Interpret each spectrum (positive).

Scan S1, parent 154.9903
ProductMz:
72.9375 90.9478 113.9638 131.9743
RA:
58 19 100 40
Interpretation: Likely inorganic or metal-containing ion. RT = 2.3 min

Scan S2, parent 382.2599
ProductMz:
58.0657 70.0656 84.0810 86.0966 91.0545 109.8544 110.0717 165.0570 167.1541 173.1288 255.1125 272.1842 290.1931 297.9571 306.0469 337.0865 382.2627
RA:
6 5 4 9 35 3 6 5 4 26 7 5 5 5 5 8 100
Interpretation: Fragments with one fitting formula: 173.1288 C8H17N2O2+, 91.0545 C7H7+, 86.0966 C5H12N+. RT = 2.3 min

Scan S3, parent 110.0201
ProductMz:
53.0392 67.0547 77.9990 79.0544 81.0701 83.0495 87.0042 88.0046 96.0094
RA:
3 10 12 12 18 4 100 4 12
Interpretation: Likely magnesium adduct ion: MgC2H4N3O+. A better scan would help confirm this. RT = 2.3 min

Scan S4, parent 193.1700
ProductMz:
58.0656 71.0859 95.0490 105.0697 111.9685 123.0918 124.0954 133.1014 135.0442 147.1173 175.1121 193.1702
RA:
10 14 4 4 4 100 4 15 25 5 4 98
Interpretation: Main product ions: 133.1014 C10H13+, 123.0918 C7H11N2+, 71.0859 C5H11+. Best ion formula, uncertain: C12H21N2+. RT = 2.3 min

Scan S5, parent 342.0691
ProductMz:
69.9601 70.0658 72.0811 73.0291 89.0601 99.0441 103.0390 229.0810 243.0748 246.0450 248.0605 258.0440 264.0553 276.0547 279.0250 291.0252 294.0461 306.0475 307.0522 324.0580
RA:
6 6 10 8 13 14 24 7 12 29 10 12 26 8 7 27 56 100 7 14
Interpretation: Neutral losses: H2O to 324.0580, 2 H2O to 306.0475. Fragments with one fitting formula: 103.0390 C4H7O3+, 99.0441 C5H7O2+, 89.0601 C4H9O2+. RT = 2.3 min

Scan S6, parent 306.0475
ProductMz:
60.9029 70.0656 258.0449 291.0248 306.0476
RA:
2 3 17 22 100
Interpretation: Neutral losses: CH4S to 258.0449. Best ion formula, uncertain: C12H12N5OS2+. RT = 2.3 min.
Structure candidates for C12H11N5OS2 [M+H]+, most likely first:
- CSc1nc(N2CCc3n[nH]c(=O)cc3C2)c(C#N)s1 24%
- CSc1nc(N2CCc3c(nc[nH]c3=O)C2)c(C#N)s1 5%
- CSc1n[nH]c2nc(=S)n(-c3ccc(O)cc3)c(N)c12 4%
- none of these 67%

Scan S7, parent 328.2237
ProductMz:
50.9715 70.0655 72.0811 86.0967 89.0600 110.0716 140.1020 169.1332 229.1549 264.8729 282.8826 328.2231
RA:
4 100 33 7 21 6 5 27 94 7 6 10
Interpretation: [M+H]+ of C16H29N3O4; a weak lead is Diprotin B, CC(C)CC(NC(=O)C1CCCN1C(=O)C(N)C(C)C)C(=O)O or something close to it. Class: Carboxylic acids and derivatives. RT = 2.3 min.
Structure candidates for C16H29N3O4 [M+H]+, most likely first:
- Diprotin B, CC(C)CC(NC(=O)C1CCCN1C(=O)C(N)C(C)C)C(=O)O 30%
- CCC(C)C(NC(=O)C1CCCN1C(=O)C(N)C(C)C)C(=O)O 11%
- none of these 59%

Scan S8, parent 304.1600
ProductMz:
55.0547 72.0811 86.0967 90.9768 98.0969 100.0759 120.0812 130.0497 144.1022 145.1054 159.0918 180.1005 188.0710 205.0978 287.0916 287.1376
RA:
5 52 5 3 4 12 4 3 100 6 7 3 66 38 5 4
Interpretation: Fragments with one fitting formula: 159.0918 C10H11N2+, 100.0759 C5H10NO+, 72.0811 C4H10N+. RT = 2.3 min

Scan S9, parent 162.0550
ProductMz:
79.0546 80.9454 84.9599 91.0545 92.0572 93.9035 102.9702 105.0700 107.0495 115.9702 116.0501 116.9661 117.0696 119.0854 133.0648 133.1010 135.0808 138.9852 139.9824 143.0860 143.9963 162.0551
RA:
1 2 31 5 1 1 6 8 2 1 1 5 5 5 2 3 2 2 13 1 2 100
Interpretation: Best ion formula, uncertain: C9H8NO2+. The call may need more than this one scan. RT = 2.4 min

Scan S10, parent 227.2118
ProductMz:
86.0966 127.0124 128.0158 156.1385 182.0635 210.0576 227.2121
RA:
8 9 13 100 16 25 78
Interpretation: Likely formula C13H26N2O ([M+H]+, ion C13H27N2O+). A better scan would help confirm this. RT = 2.4 min

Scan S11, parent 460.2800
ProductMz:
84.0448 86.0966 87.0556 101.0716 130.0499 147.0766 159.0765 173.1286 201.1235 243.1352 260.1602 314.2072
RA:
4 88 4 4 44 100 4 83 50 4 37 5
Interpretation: Fragments with one fitting formula: 173.1286 C8H17N2O2+, 147.0766 C5H11N2O3+, 86.0966 C5H12N+. Ranked ion formulas (unconfirmed): C25H38N3O5+ (score 0.13, explains 94%). RT = 2.4 min

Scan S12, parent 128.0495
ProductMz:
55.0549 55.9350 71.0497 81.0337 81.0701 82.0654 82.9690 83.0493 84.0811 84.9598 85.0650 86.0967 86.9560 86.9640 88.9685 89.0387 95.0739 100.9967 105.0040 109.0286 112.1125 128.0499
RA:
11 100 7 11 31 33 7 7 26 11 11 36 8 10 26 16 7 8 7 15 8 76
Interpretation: Best ion formula, uncertain: C9H6N+. This ion alone may not settle the call. RT = 2.4 min

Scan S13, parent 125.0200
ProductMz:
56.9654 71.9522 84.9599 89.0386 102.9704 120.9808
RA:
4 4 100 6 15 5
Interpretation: Likely inorganic or metal-containing ion. RT = 2.4 min

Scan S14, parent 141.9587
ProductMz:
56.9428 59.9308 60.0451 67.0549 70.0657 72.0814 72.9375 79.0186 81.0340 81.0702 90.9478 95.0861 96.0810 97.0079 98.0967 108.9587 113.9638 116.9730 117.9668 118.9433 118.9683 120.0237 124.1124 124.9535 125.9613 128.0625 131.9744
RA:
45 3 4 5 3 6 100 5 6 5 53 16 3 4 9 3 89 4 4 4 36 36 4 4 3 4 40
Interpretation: Likely inorganic or metal-containing ion. RT = 2.4 min

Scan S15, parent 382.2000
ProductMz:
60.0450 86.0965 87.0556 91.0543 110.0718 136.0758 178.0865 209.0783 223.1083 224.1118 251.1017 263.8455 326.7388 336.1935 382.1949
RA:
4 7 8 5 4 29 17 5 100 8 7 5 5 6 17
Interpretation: Fragments with one fitting formula: 136.0758 C8H10NO+, 87.0556 C3H7N2O+, 86.0965 C5H12N+. RT = 2.4 min

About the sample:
Sample origin: Rattus norvegicus
Acquired on: Q Exactive
Preparation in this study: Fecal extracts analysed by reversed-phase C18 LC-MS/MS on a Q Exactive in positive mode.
Material: feces
Setting: chronic disruption of rhythms
Treatment: prebiotic diet
Data set: ONR Primary - Rat - fecal
